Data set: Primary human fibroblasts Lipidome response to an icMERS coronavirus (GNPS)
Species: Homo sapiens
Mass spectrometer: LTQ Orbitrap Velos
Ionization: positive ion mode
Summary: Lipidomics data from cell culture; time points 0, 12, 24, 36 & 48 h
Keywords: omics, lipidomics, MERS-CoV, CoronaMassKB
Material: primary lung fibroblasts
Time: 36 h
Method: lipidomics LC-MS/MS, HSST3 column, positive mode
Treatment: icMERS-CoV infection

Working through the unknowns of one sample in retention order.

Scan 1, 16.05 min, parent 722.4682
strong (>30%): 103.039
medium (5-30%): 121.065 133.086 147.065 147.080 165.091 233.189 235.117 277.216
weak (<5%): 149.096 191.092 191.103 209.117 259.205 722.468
[M+NH4]+ of C36H64O13; a weak lead is CCCCCCCCc1ccc(OCCOCCOCCOCCOCCOCCOCCOCCOCCOCCOCC(=O)O)cc1 or something close to it.
Candidates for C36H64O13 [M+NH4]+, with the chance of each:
  CC(C)(C)CC(C)(C)c1ccc(OCCOCCOCCOCCOCCOCCOCCOCCOCCOCCOCC(=O)O)cc1: 30%
  CCCCCCCCc1ccc(OCCOCCOCCOCCOCCOCCOCCOCCOCCOCCOCC(=O)O)cc1: 14%
  other: 56%

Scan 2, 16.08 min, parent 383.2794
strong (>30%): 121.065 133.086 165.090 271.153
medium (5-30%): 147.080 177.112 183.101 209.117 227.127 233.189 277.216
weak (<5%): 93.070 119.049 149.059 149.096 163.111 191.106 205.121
[M+H]+ of C22H38O5; a weak lead is Triton X-45(n=4), CC(C)(C)CC(C)(C)c1ccc(OCCOCCOCCOCCO)cc1 or something close to it. Class: Benzene and substituted derivatives.
Candidates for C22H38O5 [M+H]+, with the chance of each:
  Triton X-45(n=4), CC(C)(C)CC(C)(C)c1ccc(OCCOCCOCCOCCO)cc1: 44%
  other: 56%

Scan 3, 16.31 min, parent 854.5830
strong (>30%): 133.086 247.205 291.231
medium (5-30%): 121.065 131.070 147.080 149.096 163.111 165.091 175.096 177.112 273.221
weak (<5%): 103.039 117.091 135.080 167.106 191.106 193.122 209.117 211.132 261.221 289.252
Assigned ions: 291.231 C19H31O2+, 247.205 C17H27O+, 177.112 C8H17O4+, 133.086 C6H13O3+. [M+NH4]+ of C43H80O15; a weak lead is CCCCCCCCCc1ccc(OCCOCCOCCOCCOCCOCCOCCOCCOCCOCCOCCOCCOCCOCCO)cc1 or something close to it.
Candidates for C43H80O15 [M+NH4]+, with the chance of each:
  CCCCCCCCCc1ccc(OCCOCCOCCOCCOCCOCCOCCOCCOCCOCCOCCOCCOCCOCCO)cc1: 12%
  CCC(C)CCC(CC)c1ccc(OCCOCCOCCOCCOCCOCCOCCOCCOCCOCCOCCOCCOCCOCCO)cc1: 4%
  CCCCCCC(C)(C)c1ccc(OCCOCCOCCOCCOCCOCCOCCOCCOCCOCCOCCOCCOCCOCCO)cc1: 3%
  other: 81%

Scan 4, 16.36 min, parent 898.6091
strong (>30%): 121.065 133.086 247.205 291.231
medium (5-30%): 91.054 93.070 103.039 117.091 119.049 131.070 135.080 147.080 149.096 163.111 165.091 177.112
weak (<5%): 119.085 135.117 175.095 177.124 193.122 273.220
Fragment formulas: 291.231 C19H31O2+, 247.205 C17H27O+, 133.086 C6H13O3+, 121.065 C8H9O+. [M+NH4]+ of C45H84O16; a weak lead is CCCCCCCCCc1ccc(OCCOCCOCCOCCOCCOCCOCCOCCOCCOCCOCCOCCOCCOCCOCCO)cc1 or something close to it.
Candidates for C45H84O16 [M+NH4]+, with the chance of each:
  CCCCCCCCCc1ccc(OCCOCCOCCOCCOCCOCCOCCOCCOCCOCCOCCOCCOCCOCCOCCO)cc1: 13%
  CCCCCC(C)(CC)c1ccc(OCCOCCOCCOCCOCCOCCOCCOCCOCCOCCOCCOCCOCCOCCOCCO)cc1: 4%
  other: 83%

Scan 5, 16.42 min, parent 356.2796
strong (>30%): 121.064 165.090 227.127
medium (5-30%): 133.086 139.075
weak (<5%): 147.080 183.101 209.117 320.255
[M+NH4]+ of C20H34O4; a weak lead is CC(C)(C)CC(C)(C)c1ccc(OCCOCCOCCO)cc1 or something close to it. Class: Benzene and substituted derivatives.
Candidates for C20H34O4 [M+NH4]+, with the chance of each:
  CC(C)(C)CC(C)(C)c1ccc(OCCOCCOCCO)cc1: 38%
  CCCCCC(C)(C)c1ccc(OCCOCCOCCO)cc1: 6%
  other: 56%

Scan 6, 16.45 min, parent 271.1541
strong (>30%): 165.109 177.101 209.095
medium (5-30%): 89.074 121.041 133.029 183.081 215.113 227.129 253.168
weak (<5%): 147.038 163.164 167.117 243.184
Ion formula C14H23O5+; adduct and structure open. This scan alone may not settle the call. Much of the strong signal is not assigned to this ion.

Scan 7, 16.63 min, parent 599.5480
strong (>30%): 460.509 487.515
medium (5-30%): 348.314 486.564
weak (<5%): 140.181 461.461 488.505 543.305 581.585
Likely inorganic or metal-containing ion.

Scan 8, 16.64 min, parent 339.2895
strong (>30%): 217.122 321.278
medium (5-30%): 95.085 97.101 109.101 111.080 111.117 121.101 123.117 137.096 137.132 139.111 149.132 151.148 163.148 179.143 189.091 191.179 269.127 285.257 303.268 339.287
Ion formula C21H39O3+; adduct and structure open.

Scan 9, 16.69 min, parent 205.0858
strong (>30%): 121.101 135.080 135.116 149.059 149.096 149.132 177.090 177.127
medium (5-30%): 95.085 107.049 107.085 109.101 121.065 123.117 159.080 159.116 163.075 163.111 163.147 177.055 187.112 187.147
Ion formula C12H13O3+; adduct and structure open.

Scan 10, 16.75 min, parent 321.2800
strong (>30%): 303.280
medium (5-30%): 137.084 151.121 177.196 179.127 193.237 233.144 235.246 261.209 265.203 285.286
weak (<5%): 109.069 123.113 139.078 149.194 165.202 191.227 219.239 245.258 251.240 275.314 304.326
Ion formula C21H37O2+; adduct and structure open. This scan alone may not settle the call. Much of the strong signal is not assigned to this ion.

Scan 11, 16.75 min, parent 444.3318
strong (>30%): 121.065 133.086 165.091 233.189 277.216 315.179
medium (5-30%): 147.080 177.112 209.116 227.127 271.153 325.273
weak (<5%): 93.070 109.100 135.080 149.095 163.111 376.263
[M+NH4]+ of C24H42O6; a weak lead is CC(C)(C)CC(C)(C)c1ccc(OCCOCCOCCOCCOCCO)cc1 or something close to it.
Candidates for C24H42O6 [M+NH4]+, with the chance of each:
  CC(C)(C)CC(C)(C)c1ccc(OCCOCCOCCOCCOCCO)cc1: 41%
  CCCCCC(C)(C)c1ccc(OCCOCCOCCOCCOCCO)cc1: 4%
  other: 55%

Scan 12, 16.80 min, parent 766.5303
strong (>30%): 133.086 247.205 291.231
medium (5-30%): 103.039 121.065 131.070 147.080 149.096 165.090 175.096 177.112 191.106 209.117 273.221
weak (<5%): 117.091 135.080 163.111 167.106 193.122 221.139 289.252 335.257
Main product ions: 291.231 C19H31O2+, 247.205 C17H27O+, 177.112 C8H17O4+, 133.086 C6H13O3+. [M+NH4]+ of C39H72O13; a weak lead is CCCCCCCCCc1ccc(OCCOCCOCCOCCOCCOCCOCCOCCOCCOCCOCCOCCO)cc1 or something close to it.
Candidates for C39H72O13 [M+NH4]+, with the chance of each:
  CCCCCCCCCc1ccc(OCCOCCOCCOCCOCCOCCOCCOCCOCCOCCOCCOCCO)cc1: 20%
  CCC(C)CCC(CC)c1ccc(OCCOCCOCCOCCOCCOCCOCCOCCOCCOCCOCCOCCO)cc1: 4%
  CCCCCCC(C)(C)c1ccc(OCCOCCOCCOCCOCCOCCOCCOCCOCCOCCOCCOCCO)cc1: 3%
  other: 73%

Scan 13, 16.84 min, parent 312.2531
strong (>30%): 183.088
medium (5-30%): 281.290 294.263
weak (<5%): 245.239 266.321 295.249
Tentative formulas, best first: C18H34NO3+ (score 0.38, explains 40%).

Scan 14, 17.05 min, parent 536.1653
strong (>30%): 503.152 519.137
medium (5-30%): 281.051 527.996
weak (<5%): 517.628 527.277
Likely siloxane background ion. This scan alone may not settle the call.

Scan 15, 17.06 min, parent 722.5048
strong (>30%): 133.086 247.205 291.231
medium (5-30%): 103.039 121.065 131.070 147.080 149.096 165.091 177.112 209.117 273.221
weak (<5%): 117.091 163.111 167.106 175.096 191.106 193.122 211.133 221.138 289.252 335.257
Assigned ions: 291.231 C19H31O2+, 133.086 C6H13O3+. [M+NH4]+ of C37H68O12; a weak lead is CCCCCCCCCc1ccc(OCCOCCOCCOCCOCCOCCOCCOCCOCCOCCOCCO)cc1 or something close to it. Class: Phenol ethers.
Candidates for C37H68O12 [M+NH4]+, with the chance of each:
  CCCCCCCCCc1ccc(OCCOCCOCCOCCOCCOCCOCCOCCOCCOCCOCCO)cc1: 22%
  CCCCCCC(C)(C)c1ccc(OCCOCCOCCOCCOCCOCCOCCOCCOCCOCCOCCO)cc1: 5%
  CCC(C)CCC(CC)c1ccc(OCCOCCOCCOCCOCCOCCOCCOCCOCCOCCOCCO)cc1: 5%
  CCCCCC(C)(CC)c1ccc(OCCOCCOCCOCCOCCOCCOCCOCCOCCOCCOCCO)cc1: 4%
  other: 64%

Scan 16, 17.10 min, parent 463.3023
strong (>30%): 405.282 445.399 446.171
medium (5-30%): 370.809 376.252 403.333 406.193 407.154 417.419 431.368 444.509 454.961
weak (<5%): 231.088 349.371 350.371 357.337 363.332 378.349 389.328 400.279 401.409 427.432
Ion formula C25H44NaO6+; adduct and structure open. Another ion of the same compound would help confirm this. Much of the strong signal is not assigned to this ion.

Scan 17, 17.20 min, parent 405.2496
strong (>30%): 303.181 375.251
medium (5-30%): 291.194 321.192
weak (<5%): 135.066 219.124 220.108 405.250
Tentative formulas, best first: C21H33N4O4+ (score 0.08, explains 100%).

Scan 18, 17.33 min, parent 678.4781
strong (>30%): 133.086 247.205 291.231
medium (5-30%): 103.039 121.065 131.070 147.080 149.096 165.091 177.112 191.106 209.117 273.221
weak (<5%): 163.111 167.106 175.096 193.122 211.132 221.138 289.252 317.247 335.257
Fragment formulas: 291.231 C19H31O2+, 133.086 C6H13O3+. [M+NH4]+ of C35H64O11; a weak lead is CCCCCCCCCc1ccc(OCCOCCOCCOCCOCCOCCOCCOCCOCCOCCO)cc1 or something close to it.
Candidates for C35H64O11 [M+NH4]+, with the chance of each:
  CCCCCCCCCc1ccc(OCCOCCOCCOCCOCCOCCOCCOCCOCCOCCO)cc1: 18%
  CC(C)CC(C)CC(C)c1ccc(OCCOCCOCCOCCOCCOCCOCCOCCOCCOCCO)cc1: 6%
  CCC(C)CCC(CC)c1ccc(OCCOCCOCCOCCOCCOCCOCCOCCOCCOCCO)cc1: 6%
  CCCCCCC(C)(C)c1ccc(OCCOCCOCCOCCOCCOCCOCCOCCOCCOCCO)cc1: 4%
  CC(C)CCCCCCc1ccc(OCCOCCOCCOCCOCCOCCOCCOCCOCCOCCO)cc1: 3%
  other: 63%

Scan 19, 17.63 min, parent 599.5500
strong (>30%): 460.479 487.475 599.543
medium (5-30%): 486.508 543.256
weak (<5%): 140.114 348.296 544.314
Likely inorganic or metal-containing ion. This scan alone may not settle the call.

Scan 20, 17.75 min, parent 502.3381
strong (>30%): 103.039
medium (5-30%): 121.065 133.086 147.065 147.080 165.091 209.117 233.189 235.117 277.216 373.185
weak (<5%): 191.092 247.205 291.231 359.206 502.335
[M+NH4]+ of C26H44O8; a weak lead is CC(C)(C)CC(C)(C)c1ccc(OCCOCCOCCOCCOCCOCC(=O)O)cc1 or something close to it.
Candidates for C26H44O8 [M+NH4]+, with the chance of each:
  CC(C)(C)CC(C)(C)c1ccc(OCCOCCOCCOCCOCCOCC(=O)O)cc1: 39%
  CCCCCC(C)(C)c1ccc(OCCOCCOCCOCCOCCOCC(=O)O)cc1: 5%
  CCCCCCCCc1ccc(OCCOCCOCCOCCOCCOCC(=O)O)cc1: 4%
  other: 52%

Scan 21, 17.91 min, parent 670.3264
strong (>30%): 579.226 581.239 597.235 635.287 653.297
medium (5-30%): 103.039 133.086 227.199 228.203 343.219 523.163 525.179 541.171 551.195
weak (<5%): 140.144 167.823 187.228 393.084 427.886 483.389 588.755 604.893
Losses from the precursor: NH3 to 653.297, H2O + NH3 to 635.287. Low-mass fragments fit 103.039 C4H7O3+.

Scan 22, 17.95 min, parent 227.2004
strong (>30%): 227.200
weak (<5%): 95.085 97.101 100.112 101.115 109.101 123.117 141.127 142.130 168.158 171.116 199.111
Best ion formula, uncertain: C14H27O2+.
